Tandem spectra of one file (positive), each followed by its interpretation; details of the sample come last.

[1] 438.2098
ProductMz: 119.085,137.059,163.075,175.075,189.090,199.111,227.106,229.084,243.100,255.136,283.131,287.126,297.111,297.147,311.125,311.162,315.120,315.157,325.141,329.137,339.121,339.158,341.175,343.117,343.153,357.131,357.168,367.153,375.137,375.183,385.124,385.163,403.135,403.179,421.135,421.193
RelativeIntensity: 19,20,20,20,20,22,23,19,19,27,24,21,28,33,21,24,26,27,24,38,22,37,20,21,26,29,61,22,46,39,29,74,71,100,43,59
ion: C9H11+,C8H9O2+,C10H11O2+,C11H11O2+,C12H13O2+,C14H15O+,C15H15O2+,C14H13O3+,C15H15O3+ loss of C7H17NO5,C17H19O2+ loss of C5H13NO6,-,C17H19O4+ loss of C5H13NO4,-,C19H21O3+ loss of C3H11NO5,C19H19O4+ loss of C3H13NO4,C20H23O3+ loss of C2H9NO5,-,C19H23O4+ loss of C3H9NO4,C20H21O4+ loss of C2H11NO4,C19H21O5+ loss of C3H11NO3,C20H19O5+ loss of C2H13NO3,C21H23O4+ loss of CH9NO4,C21H25O4+ loss of CH7NO4,C19H19O6+ loss of C3H13NO2,C20H23O5+ loss of C2H9NO3,C20H21O6+ loss of C2H11NO2,C21H25O5+ loss of CH7NO3,C22H23O5+ loss of H9NO3,-,-,-,C22H25O6+ loss of 2 H2O + NH3,-,-,-,-
ID: Ion C22H32NO8+, likely [M+NH4]+ of C22H28O8; structure open. tR 5.7 min.

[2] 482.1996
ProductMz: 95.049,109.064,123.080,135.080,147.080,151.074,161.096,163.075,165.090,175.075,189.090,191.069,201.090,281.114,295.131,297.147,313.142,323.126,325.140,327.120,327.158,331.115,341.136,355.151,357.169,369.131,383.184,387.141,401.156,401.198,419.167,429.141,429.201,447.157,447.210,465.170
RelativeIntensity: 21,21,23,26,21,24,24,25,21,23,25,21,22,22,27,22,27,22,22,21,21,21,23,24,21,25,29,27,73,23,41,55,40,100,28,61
ion: C6H7O+,C7H9O+,C8H11O+,C9H11O+,C10H11O+,C9H11O2+,C11H13O+,C10H11O2+,C10H13O2+,C11H11O2+,C12H13O2+,C11H11O3+,C13H13O2+,-,-,C19H21O3+ loss of C4H11NO7,C19H21O4+ loss of C4H11NO6,C20H19O4+ loss of C3H13NO6,-,-,C20H23O4+ loss of C3H9NO6,-,C20H21O5+ loss of C3H11NO5,-,C21H25O5+ loss of C2H7NO5,C21H21O6+ loss of C2H11NO4,-,C21H23O7+ loss of C2H9NO3,C22H25O7+ loss of CH7NO3,-,C22H27O8+ loss of CH5NO2,-,-,-,-,-
ID: Ion C23H32NO10+, likely [M+NH4]+ of C23H28O10; structure open. tR 5.5 min.

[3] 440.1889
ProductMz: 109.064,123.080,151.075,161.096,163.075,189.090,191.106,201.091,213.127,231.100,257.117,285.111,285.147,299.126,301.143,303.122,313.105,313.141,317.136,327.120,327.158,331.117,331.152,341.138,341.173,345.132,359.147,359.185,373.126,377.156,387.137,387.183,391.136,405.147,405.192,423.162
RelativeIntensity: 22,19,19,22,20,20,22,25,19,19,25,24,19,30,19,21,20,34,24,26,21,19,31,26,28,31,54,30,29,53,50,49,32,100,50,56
ion: C7H9O+,C8H11O+,C9H11O2+,C11H13O+,C10H11O2+,C12H13O2+,C12H15O2+,C13H13O2+,C15H17O+,C14H15O3+,C16H17O3+ loss of C5H13NO6,-,C18H21O3+ loss of C3H9NO6,C18H19O4+ loss of C3H11NO5,C18H21O4+ loss of C3H9NO5,C17H19O5+ loss of C4H11NO4,C18H17O5+ loss of C3H13NO4,C19H21O4+ loss of C2H9NO5,C18H21O5+ loss of C3H9NO4,C19H19O5+ loss of C2H11NO4,C20H23O4+ loss of CH7NO5,C18H19O6+ loss of C3H11NO3,C19H23O5+ loss of C2H7NO4,-,-,C19H21O6+ loss of C2H9NO3,C20H23O6+ loss of CH7NO3,-,C20H21O7+ loss of CH9NO2,-,-,-,C20H23O8+ loss of CH7NO,-,-,C21H27O9+ loss of NH3
ID: Ion C21H30NO9+, likely [M+NH4]+ of C21H26O9; structure open. tR 5.7 min.

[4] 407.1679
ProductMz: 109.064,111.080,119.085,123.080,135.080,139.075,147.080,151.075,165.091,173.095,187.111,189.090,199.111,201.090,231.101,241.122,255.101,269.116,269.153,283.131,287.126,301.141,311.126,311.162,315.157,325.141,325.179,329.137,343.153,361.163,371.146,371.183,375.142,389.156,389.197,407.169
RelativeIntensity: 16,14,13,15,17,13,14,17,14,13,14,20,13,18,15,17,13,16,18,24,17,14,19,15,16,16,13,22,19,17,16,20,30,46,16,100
ion: C7H9O+,C7H11O+,C9H11+,C8H11O+,C9H11O+,C8H11O2+,C10H11O+,C9H11O2+,C10H13O2+,C12H13O+,C13H15O+,C12H13O2+,C14H15O+,C13H13O2+,C14H15O3+ loss of C7H12O5,C16H17O2+ loss of C5H10O6,C16H15O3+ loss of C5H12O5,C17H17O3+ loss of C4H10O5,C18H21O2+ loss of C3H6O6,C18H19O3+ loss of C3H8O5,C17H19O4+ loss of C4H8O4,-,C19H19O4+ loss of C2H8O4,C20H23O3+ loss of CH4O5,C19H23O4+ loss of C2H4O4,C20H21O4+ loss of CH6O4,-,C19H21O5+ loss of C2H6O3,C20H23O5+ loss of CH2O2 + H2O,C20H25O6+ loss of CH2O2,C21H23O6+ loss of 2 H2O,-,C20H23O7+ loss of CH4O,-,-,C21H27O8+ (precursor)
ID: Ion C21H27O8+, likely [M+H]+ of C21H26O8; structure open. tR 5.7 min.

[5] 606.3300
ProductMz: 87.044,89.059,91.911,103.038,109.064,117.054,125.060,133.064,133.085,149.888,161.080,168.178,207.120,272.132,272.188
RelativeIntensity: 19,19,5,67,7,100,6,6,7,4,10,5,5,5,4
ion: C4H7O2+,C4H9O2+,-,C4H7O3+,C7H9O+,C5H9O3+,C7H9O2+,C9H9O+,C6H13O3+,-,C7H13O4+,-,-,C9H22NO8+,-
ID: [M+NH4]+ of C25H48O15; best candidate, uncertain: COC(=O)COCCOCCOCCOCCOCCOCCOCCOCCOCCOCCOCC(=O)O. Likely class: Carboxylic acids and derivatives. tR 5.2 min.
Possible structures for C25H48O15 [M+NH4]+ (probability): COC(=O)COCCOCCOCCOCCOCCOCCOCCOCCOCCOCCOCC(=O)O, p=0.70; none of these, p=0.30

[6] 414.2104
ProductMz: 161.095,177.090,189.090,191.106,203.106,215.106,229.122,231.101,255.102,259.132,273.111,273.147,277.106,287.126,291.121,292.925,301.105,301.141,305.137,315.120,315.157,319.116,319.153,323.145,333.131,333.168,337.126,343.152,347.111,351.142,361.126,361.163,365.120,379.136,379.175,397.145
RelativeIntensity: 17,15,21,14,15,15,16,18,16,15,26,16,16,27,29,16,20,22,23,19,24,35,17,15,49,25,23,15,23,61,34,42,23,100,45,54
ion: C11H13O+,C11H13O2+,C12H13O2+,C12H15O2+,C13H15O2+,C14H15O2+ loss of C6H17NO6,-,-,-,-,-,C17H21O3+ loss of C3H11NO5,-,C17H19O4+ loss of C3H13NO4,-,-,C17H17O5+ loss of C3H15NO3,C18H21O4+ loss of C2H11NO4,C17H21O5+ loss of C3H11NO3,C18H19O5+ loss of C2H13NO3,C19H23O4+ loss of CH9NO4,C17H19O6+ loss of C3H13NO2,C18H23O5+ loss of C2H9NO3,-,C18H21O6+ loss of C2H11NO2,C19H25O5+ loss of CH7NO3,C17H21O7+ loss of C3H11NO,C20H23O5+ loss of H9NO3,-,C18H23O7+ loss of C2H9NO,-,C20H25O6+ loss of 2 H2O + NH3,-,-,-,-
ID: Ion C20H32NO8+, likely [M+NH4]+ of C20H28O8; structure open. tR 5.5 min.

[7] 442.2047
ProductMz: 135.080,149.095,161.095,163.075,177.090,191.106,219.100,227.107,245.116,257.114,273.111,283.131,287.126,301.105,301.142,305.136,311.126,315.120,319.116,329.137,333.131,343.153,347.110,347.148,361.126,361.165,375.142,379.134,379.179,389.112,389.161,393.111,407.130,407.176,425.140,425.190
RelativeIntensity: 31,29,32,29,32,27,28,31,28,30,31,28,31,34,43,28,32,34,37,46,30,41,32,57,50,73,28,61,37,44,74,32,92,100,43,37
ion: C9H11O+,C10H13O+,C11H13O+,C10H11O2+,C11H13O2+,C12H15O2+,C13H15O3+,C15H15O2+,C15H17O3+ loss of C6H15NO6,-,-,C18H19O3+ loss of C3H13NO6,-,-,C18H21O4+ loss of C3H11NO5,C17H21O5+ loss of C4H11NO4,C19H19O4+ loss of C2H13NO5,-,-,C19H21O5+ loss of C2H11NO4,C18H21O6+ loss of C3H11NO3,C20H23O5+ loss of CH9NO4,C18H19O7+ loss of C3H13NO2,C19H23O6+ loss of C2H9NO3,C19H21O7+ loss of C2H11NO2,C20H25O6+ loss of CH7NO3,C20H23O7+ loss of CH9NO2,-,-,-,-,-,-,-,-,-
ID: Ion C21H32NO9+, likely [M+NH4]+ of C21H28O9; structure open. This scan alone may not settle the call. tR 5.5 min.

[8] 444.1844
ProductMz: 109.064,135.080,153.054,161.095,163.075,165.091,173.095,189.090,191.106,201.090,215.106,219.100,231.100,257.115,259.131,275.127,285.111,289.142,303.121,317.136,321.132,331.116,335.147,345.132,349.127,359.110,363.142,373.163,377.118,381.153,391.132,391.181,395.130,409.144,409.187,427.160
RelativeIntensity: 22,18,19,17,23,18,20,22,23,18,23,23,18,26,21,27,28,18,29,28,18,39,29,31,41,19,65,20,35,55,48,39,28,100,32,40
ion: C7H9O+,C9H11O+,C8H9O3+,C11H13O+,C10H11O2+,C10H13O2+,C12H13O+,C12H13O2+,C12H15O2+,C13H13O2+,C14H15O2+,C13H15O3+,C14H15O3+,-,C16H19O3+ loss of C4H11NO7,C16H19O4+ loss of C4H11NO6,C17H17O4+ loss of C3H13NO6,C17H21O4+ loss of C3H9NO6,C17H19O5+ loss of C3H11NO5,C18H21O5+ loss of C2H9NO5,C17H21O6+ loss of C3H9NO4,C18H19O6+ loss of C2H11NO4,C18H23O6+ loss of C2H7NO4,C19H21O6+ loss of CH9NO4,C18H21O7+ loss of C2H9NO3,C19H19O7+ loss of CH11NO3,C19H23O7+ loss of CH7NO3,-,-,C19H25O8+ loss of CH5NO2,-,C17H29NO9+•,-,-,-,-
ID: Ion formula C20H30NO10+; adduct and structure open. tR 5.4 min.

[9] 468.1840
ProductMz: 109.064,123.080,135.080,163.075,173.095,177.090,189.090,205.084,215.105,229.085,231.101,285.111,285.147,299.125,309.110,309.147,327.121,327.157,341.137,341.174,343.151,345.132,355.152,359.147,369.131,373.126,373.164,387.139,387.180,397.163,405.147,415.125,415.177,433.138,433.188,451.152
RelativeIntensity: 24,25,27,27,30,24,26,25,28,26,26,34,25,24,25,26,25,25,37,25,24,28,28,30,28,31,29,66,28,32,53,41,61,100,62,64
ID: Likely calcium adduct ion: CaC17H36N2O8S+. tR 5.2 min.

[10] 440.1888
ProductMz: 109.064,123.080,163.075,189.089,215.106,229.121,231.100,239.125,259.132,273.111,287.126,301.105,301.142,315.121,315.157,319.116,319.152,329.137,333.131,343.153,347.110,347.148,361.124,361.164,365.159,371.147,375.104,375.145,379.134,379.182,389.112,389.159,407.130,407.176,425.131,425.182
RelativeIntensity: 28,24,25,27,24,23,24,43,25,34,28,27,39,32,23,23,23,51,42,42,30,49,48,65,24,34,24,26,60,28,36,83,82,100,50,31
ion: C7H9O+,C8H11O+,C10H11O2+,-,C14H15O2+,C15H17O2+,C14H15O3+,-,C16H19O3+ loss of C5H11NO6,C16H17O4+ loss of C5H13NO5,C17H19O4+ loss of C4H11NO5,-,C18H21O4+ loss of C3H9NO5,C18H19O5+ loss of C3H11NO4,C19H23O4+ loss of C2H7NO5,C17H19O6+ loss of C4H11NO3,C18H23O5+ loss of C3H7NO4,C19H21O5+ loss of C2H9NO4,C18H21O6+ loss of C3H9NO3,C20H23O5+ loss of CH7NO4,C18H19O7+ loss of C3H11NO2,C19H23O6+ loss of C2H7NO3,-,C20H25O6+ loss of CH5NO3,C19H25O7+ loss of C2H5NO2,-,-,-,-,-,-,-,-,-,-,-
ID: Ion formula probably C21H30NO9+. tR 5.3 min.

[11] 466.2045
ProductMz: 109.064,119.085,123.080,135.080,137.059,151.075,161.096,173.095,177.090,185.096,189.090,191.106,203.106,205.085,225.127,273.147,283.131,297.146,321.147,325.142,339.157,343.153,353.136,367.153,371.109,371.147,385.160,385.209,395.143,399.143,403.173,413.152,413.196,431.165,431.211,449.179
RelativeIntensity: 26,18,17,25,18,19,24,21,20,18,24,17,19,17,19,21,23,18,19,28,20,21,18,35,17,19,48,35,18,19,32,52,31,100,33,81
ion: C7H9O+,C9H11+,C8H11O+,C9H11O+,C8H9O2+,C9H11O2+,C11H13O+,C12H13O+,C11H13O2+,C13H13O+,C12H13O2+,C12H15O2+,C13H15O2+,C12H13O3+,C16H17O+,C17H21O3+ loss of C6H11NO6,C18H19O3+ loss of C5H13NO6,C19H21O3+ loss of C4H11NO6,C21H21O3+ loss of C2H11NO6,C20H21O4+ loss of C3H11NO5,C21H23O4+ loss of C2H9NO5,C20H23O5+ loss of C3H9NO4,C21H21O5+ loss of C2H11NO4,C22H23O5+ loss of CH9NO4,-,C21H23O6+ loss of C2H9NO3,-,-,-,C22H23O7+ loss of CH9NO2,C22H27O7+ loss of CH5NO2,-,-,-,-,C23H29O9+ loss of NH3
ID: Ion C23H32NO9+, likely [M+NH4]+ of C23H28O9; structure open. tR 5.6 min.

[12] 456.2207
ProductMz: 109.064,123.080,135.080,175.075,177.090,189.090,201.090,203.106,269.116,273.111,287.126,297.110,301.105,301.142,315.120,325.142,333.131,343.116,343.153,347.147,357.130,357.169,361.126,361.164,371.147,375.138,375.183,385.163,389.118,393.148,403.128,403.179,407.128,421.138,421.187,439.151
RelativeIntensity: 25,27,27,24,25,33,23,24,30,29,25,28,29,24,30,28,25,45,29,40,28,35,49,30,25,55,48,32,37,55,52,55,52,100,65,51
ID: Ion C22H34NO9+, likely [M+NH4]+ of C22H30O9; structure open. tR 5.6 min.

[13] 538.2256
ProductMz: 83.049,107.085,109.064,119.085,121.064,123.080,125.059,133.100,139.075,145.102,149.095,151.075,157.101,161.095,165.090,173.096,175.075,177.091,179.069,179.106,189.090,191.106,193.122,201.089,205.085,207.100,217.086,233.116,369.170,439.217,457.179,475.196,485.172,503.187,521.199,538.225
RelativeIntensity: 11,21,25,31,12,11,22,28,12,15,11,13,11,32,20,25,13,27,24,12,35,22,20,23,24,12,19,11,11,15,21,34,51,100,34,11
ion: C5H7O+,C8H11+,C7H9O+,C9H11+,C8H9O+,C8H11O+,C7H9O2+,C10H13+,C8H11O2+,-,C10H13O+,C9H11O2+,C12H13+,C11H13O+,C10H13O2+,C12H13O+,C11H11O2+,C11H13O2+,C10H11O3+,C11H15O2+,C12H13O2+,C12H15O2+,C12H17O2+,C13H13O2+,C12H13O3+,C12H15O3+,C13H13O3+,C14H17O3+,C25H23NO2+•,C22H33NO8+•,-,C25H31O9+ loss of CH5NO2,-,-,C26H33O11+ loss of NH3,C26H36NO11+ (precursor)
ID: Ion formula probably C26H36NO11+. tR 5.7 min.
Possible structures for C26H32O11 [M+NH4]+ (probability): CC(C)(O)C1CC(=O)C2(C)C(CCC3(C)C(C4=CC(O)OC4=O)OC(=O)C4OC432)C12COC(=O)CC2O, p=0.08; CC1(C)OC(=O)CC(O)C2(C)C1CC(=O)C1(C)C2C(O)CC2(C)C(C3=CC(O)OC3=O)OC(=O)C3OC321, p=0.07; none of these, p=0.85

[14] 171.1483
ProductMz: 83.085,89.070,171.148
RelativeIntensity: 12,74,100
ion: C6H11+ loss of C3H8N2O,C3H9N2O+ loss of C6H10,C9H19N2O+ (precursor)
ID: Ion C9H19N2O+, likely [M+H]+ of C9H18N2O; structure open. tR 5.5 min.
Possible structures for C9H18N2O [M+H]+ (probability): 2-amino-N-cyclohexylpropanamide, CC(N)C(=O)NC1CCCCC1, p=0.08; 2-(methylamino)-N-(1-methylcyclopentyl)acetamide, CNCC(=O)NC1(C)CCCC1, p=0.04; 1-Cyclohexyl-3-ethylurea, CCNC(=O)NC1CCCCC1, p=0.04; none of these, p=0.84

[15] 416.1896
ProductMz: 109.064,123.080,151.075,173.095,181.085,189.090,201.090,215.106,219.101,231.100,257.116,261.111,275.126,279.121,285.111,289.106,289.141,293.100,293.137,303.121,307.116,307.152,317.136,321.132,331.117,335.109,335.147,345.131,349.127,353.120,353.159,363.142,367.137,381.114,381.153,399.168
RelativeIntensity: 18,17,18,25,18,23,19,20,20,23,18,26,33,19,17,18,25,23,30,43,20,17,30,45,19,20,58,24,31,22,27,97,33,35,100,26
ion: C7H9O+,C8H11O+,C9H11O2+,C12H13O+,C10H13O3+,C12H13O2+,C13H13O2+,C14H15O2+,C13H15O3+ loss of C6H15NO6,-,C16H17O3+ loss of C3H13NO6,-,C16H19O4+ loss of C3H11NO5,C15H19O5+ loss of C4H11NO4,C17H17O4+ loss of C2H13NO5,C16H17O5+ loss of C3H13NO4,C17H21O4+ loss of C2H9NO5,-,C16H21O5+ loss of C3H9NO4,C17H19O5+ loss of C2H11NO4,C16H19O6+ loss of C3H11NO3,C17H23O5+ loss of C2H7NO4,C18H21O5+ loss of CH9NO4,C17H21O6+ loss of C2H9NO3,C18H19O6+ loss of CH11NO3,-,C18H23O6+ loss of CH7NO3,C19H21O6+ loss of H9NO3,C18H21O7+ loss of CH9NO2,-,C18H25O7+ loss of CH5NO2,C19H23O7+ loss of 2 H2O + NH3,C18H23O8+ loss of CH7NO,-,C19H25O8+ loss of H2O + NH3,-
ID: Ion C19H30NO9+, likely [M+NH4]+ of C19H26O9; structure open. tR 5.2 min.

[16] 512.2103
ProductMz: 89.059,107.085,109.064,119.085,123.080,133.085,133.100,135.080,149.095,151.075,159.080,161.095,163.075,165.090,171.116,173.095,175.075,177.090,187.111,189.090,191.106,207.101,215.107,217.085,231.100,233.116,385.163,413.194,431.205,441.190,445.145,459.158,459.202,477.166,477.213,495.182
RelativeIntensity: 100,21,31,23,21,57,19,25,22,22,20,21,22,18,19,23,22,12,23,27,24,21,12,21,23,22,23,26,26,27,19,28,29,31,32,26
ion: C4H9O2+,C8H11+,C7H9O+,C9H11+,C8H11O+,C6H13O3+,C10H13+,C9H11O+,C10H13O+,C9H11O2+,C11H11O+,C11H13O+,C10H11O2+,C10H13O2+,C13H15+,C12H13O+,C11H11O2+,C11H13O2+,C13H15O+,C12H13O2+,C12H15O2+,C12H15O3+,C14H15O2+,C13H13O3+,C14H15O3+,C14H17O3+,C22H25O6+ loss of C2H9NO5,-,-,-,-,-,-,-,-,C24H31O11+ loss of NH3
ID: Ion formula probably C24H34NO11+. tR 5.5 min.

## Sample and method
Source given for the study: environmental samples
Mass spectrometer: Q Exactive
Preparation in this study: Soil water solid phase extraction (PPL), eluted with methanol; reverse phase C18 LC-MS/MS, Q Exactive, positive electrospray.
Setting: Amazon rain-forest soil
Extract: solid phase extraction (PPL), methanol
Method: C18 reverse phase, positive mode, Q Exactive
Material: soil dissolved organic matter
Title: Soil DOM
Keywords: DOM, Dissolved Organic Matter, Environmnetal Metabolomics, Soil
